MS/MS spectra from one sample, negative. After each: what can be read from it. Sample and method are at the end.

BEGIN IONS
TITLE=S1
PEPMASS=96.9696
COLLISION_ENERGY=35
51.0439 67
60.9928 999 CHO3- (HCl lost)
69.0064 78
85.9007 64
86.0778 80
END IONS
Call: Likely formula CH3ClO3 ([M-H]-, ion CH2ClO3-). A better scan would help confirm this. Eluted at 1242 s.
Chance of each structure: chloromethanetriol, OC(O)(O)Cl as [M-H]- 0.28; Carbonic acid, O=C(O)O as [M+Cl]- 0.11; something else 0.61

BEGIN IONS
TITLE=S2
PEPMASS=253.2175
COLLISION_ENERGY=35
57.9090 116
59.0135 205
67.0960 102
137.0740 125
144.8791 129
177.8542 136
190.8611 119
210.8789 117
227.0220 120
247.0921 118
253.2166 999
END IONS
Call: Best ion formula, uncertain: C16H29O2-. Eluted at 1242 s.

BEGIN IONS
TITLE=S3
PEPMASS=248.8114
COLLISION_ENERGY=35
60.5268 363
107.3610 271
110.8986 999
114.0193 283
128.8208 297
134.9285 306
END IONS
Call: Reads as inorganic or metal-containing ion. A better scan would help confirm this. Eluted at 1243 s.

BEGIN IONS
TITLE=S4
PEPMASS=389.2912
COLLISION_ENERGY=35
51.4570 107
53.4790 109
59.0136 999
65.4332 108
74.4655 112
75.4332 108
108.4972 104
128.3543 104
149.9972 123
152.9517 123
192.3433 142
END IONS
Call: Ion formula C21H41O6-; adduct and structure open. Eluted at 1243 s.

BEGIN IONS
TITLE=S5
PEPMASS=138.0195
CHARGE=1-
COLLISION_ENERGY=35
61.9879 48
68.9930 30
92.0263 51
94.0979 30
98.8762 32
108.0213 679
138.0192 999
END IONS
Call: Likely formula C6H5NO3 ([M-H]-, ion C6H4NO3-). Eluted at 1243 s.

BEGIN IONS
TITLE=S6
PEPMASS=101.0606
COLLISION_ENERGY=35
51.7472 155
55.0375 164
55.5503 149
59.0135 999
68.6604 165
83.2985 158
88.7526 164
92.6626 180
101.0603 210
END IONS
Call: Ion formula C5H9O2-; adduct and structure open. A better scan would help confirm this. Eluted at 1244 s.

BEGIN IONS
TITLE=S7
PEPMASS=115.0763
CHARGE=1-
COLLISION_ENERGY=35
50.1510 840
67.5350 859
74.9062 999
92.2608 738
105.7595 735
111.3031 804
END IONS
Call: Best ion formula, uncertain: C6H11O2-. A better scan would help confirm this. Much of the strong signal is not assigned to this ion. Eluted at 1244 s.

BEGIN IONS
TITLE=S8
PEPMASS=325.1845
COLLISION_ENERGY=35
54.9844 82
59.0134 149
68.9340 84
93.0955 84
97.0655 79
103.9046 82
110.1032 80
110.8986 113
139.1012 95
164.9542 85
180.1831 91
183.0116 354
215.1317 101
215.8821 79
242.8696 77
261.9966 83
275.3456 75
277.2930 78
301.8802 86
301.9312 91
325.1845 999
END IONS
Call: Ion formula C18H29O3S-; adduct and structure open. A better scan would help confirm this. Eluted at 1244 s.

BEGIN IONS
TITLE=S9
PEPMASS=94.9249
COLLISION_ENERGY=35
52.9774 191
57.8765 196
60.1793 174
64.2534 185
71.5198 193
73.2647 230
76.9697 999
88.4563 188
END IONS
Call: Reads as inorganic or metal-containing ion. A better scan would help confirm this. Eluted at 1245 s.

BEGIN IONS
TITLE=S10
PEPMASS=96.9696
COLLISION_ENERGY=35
51.3429 65
60.7187 61
60.9928 999 CHO3- (HCl lost)
68.5365 77
69.2369 63
79.6951 60
82.1692 74
83.7496 62
88.4922 63
END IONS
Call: Best ion formula, uncertain: CH2ClO3-. A better scan would help confirm this. Eluted at 1247 s.
Chance of each structure: Carbonic acid, O=C(O)O as [M+Cl]- 0.20; chloromethanetriol, OC(O)(O)Cl as [M-H]- 0.09; something else 0.71

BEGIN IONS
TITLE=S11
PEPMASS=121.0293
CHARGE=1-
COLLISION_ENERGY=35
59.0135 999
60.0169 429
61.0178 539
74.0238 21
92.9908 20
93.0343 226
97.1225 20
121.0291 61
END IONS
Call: Likely formula C7H6O2 ([M-H]-, ion C7H5O2-). Eluted at 1248 s.

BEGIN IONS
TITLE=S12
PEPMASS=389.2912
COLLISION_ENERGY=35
59.0135 999 C2H3O2-
69.0068 91
148.9293 124
149.9827 125
149.9890 176
377.4315 113
END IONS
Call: Best ion formula, uncertain: C21H41O6-. Eluted at 1248 s.

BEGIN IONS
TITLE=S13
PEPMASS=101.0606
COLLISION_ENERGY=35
51.1357 137
52.2160 133
56.6259 119
59.0135 999 C2H3O2- (C3H6 lost)
68.8625 117
72.0213 154
84.2350 130
86.6257 126
101.0602 225 C5H9O2- precursor
END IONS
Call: Likely formula C5H10O2 ([M-H]-, ion C5H9O2-). A better scan would help confirm this. Eluted at 1249 s.

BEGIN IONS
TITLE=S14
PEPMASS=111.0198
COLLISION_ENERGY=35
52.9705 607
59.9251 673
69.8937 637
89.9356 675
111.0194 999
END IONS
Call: Reads as inorganic or metal-containing ion. The spectrum may be mixed. Eluted at 1250 s.

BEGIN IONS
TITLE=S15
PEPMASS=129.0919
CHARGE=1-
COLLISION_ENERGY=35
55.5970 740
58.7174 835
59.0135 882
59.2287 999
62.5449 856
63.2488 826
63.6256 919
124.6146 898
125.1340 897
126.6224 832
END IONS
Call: Best ion formula, uncertain: C7H13O2-. A better scan would help confirm this. Much of the strong signal is not assigned to this ion. Eluted at 1250 s.

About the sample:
Organism: Vibrio cholerae
Acquired on: Thermo Fusion Orbitrap
Material: bacterial cells
Method: hilic neg
Strain: N16961 background
Sample: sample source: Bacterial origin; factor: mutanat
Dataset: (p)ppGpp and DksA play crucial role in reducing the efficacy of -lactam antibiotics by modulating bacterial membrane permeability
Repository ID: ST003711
